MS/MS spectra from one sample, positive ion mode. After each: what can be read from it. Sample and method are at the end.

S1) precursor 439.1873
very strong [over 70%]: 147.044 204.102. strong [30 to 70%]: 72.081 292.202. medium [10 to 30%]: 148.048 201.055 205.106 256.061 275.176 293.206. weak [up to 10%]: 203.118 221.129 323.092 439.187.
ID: C24H27N2O6+; most likely C24H26N2O6 as [M+H]+. No structure assigned. This scan alone may not settle the call. RT = 158 s

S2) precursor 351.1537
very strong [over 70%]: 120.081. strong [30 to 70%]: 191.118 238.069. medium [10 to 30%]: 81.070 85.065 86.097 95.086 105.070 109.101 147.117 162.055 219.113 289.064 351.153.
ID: C15H24N2NaO6+; most likely C15H24N2O6 as [M+Na]+. No structure assigned. Another ion of the same compound would help confirm this. RT = 160 s

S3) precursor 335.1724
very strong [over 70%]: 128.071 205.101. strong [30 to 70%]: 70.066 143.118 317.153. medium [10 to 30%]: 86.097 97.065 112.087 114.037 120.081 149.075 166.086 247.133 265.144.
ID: Low-mass fragments fit 143.118 C7H15N2O+, 128.071 C6H10NO2+, 120.081 C8H10N+, 112.087 C5H10N3+, 70.066 C4H8N+. RT = 158 s

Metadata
Species: Mus musculus
Instrument: Q Exactive
Material: feces
Method: C18 positive mode DDA Q Exactive
Dataset: Maternal Infant Mouse Antibiotics
